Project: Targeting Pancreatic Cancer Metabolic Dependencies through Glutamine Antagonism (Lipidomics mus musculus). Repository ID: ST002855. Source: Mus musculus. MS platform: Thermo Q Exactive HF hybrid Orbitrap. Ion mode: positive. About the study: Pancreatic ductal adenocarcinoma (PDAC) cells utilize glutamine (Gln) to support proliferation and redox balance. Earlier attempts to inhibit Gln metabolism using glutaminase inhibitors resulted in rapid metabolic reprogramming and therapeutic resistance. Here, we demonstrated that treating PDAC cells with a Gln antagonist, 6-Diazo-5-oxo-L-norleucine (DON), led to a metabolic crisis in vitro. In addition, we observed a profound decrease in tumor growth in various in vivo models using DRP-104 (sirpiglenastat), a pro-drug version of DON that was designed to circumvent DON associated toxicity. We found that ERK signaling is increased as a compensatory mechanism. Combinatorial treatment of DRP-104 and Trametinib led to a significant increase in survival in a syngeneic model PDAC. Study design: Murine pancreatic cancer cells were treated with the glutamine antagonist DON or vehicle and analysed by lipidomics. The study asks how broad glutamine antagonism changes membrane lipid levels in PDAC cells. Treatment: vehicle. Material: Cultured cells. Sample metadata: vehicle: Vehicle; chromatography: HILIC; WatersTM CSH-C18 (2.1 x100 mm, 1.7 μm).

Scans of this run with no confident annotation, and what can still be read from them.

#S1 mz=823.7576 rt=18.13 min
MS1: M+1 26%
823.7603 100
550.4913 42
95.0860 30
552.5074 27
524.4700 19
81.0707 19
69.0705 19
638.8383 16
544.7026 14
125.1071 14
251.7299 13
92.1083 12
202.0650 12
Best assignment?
The ion is C51H100NO6+. What was isolated is the M+1 isotope of that ion.

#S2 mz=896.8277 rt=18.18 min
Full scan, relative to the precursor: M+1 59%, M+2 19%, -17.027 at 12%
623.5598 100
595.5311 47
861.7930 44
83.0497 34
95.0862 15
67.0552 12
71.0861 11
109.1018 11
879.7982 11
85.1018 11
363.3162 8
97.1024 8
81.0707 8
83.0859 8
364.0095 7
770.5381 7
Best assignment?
By mass alone: 109.1018 C8H13+, 95.0862 C7H11+, 85.1018 C6H13+, 83.0859 C6H11+, 83.0497 C5H7O+, 81.0707 C6H9+, 71.0861 C5H11+.

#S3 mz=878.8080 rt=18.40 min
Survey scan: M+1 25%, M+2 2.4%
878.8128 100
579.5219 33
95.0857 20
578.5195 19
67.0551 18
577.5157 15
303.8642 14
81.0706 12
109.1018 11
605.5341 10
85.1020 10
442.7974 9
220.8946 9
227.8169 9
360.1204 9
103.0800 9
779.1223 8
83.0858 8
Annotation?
Ion formula probably C55H106NO6+. What was isolated is the M+2 isotope of that ion.

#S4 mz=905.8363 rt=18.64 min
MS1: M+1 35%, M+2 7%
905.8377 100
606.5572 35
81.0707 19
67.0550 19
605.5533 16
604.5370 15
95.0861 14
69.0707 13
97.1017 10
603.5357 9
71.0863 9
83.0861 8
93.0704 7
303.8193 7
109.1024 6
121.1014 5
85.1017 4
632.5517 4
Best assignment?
The ion is C57H110NO6+. What was isolated is the M+1 isotope of that ion. (p = 0.98)

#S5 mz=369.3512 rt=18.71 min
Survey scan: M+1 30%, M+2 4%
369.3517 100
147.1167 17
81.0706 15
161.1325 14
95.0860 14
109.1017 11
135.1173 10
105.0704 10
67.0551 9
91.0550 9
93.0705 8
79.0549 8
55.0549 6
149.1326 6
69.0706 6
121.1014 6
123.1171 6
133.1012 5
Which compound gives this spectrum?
The ion is C27H45+. (p = 1.00).
Structure candidates, most likely first: Cholestan-3-One, CC(C)CCCC(C)C1CCC2C3CCC4CC(=O)CCC4(C)C3CCC12C as [M+H-H2O]+ (0.18) | 5-beta-cholestan-3-beta,6-beta-diol, CC(C)CCCC(C)C1CCC2C3CC(O)C4CC(O)CCC4(C)C3CCC12C as [M+H-2H2O]+ (0.07) | 5beta-cholestane-3alpha,7alpha-diol, CC(C)CCCC(C)C1CCC2C3C(O)CC4CC(O)CCC4(C)C3CCC12C as [M+H-2H2O]+ (0.06) | 5alpha-Hydroxycholesterol, CC(C)CCCC(C)C1CCC2C3CCC4(O)CC(O)CCC4(C)C3CCC12C as [M+H-2H2O]+ (0.06) | CC(C)CCCC(C)C1CCC2C3CCC4CC(O)CC(O)C4(C)C3CCC12C as [M+H-2H2O]+ (0.05) | something else (0.58)
Assigned peaks: 369.3517 precursor | 161.1325 C12H17+ | 149.1326 C11H17+ | 135.1173 C10H15+ | 133.1012 C10H13+ | 123.1171 C9H15+ | 121.1014 C9H13+ | 109.1017 C8H13+ | 105.0704 C8H9+ | 95.0860 C7H11+ | 93.0705 C7H9+ | 91.0550 C7H7+ | 81.0706 C6H9+ | 79.0549 C6H7+ | 69.0706 C5H9+ | 67.0551 C5H7+ | 55.0549 C4H7+

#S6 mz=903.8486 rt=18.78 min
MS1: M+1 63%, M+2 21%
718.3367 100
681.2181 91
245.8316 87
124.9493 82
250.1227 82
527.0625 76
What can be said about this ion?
The ion is C57H111N2O5+. This ion alone may not settle the call. Much of the strong signal is not assigned to this ion.
